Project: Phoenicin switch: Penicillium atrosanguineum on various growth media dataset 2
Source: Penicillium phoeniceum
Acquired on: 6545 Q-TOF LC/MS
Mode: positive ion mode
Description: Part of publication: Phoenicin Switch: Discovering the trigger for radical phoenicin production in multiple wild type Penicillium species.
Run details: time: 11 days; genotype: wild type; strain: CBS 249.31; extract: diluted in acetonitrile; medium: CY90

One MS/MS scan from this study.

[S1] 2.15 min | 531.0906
531.091 999 C28H19O11+ (precursor)
503.097 278 C27H19O10+ (CO lost)
513.082 157 C28H17O10+ (H2O lost)
475.101 94 C26H19O9+ (C2O2 lost)
447.103 90 C25H19O8+ (C3O3 lost)
457.088 57 C26H17O8+ (C2H2O3 lost)
459.101 54 C26H19O8+ (C2O3 lost)
474.055 51
412.099 40
401.103 39 C24H17O6+ (C4H2O5 lost)
485.083 39 C27H17O9+ (CH2O2 lost)
473.053 34 C25H13O10+ (C3H6O lost)
463.994 33
367.093 31 C24H15O4+ (C4H4O7 lost)
418.029 31
307.060 29 C18H11O5+
167.090 26
503.299 25
391.081 22 C22H15O7+ (C6H4O4 lost)
178.080 21
471.072 21 C26H15O9+ (C2H4O2 lost)
390.071 17
441.100 16 C26H17O7+ (C2H2O4 lost)
456.040 16
469.057 16
219.064 15 C12H11O4+
251.073 14
447.416 11
471.995 10
439.085 10
232.078 9
335.052 8
447.058 7
Annotation: Tentative composition C28H19O11+. Confidence 0.59.
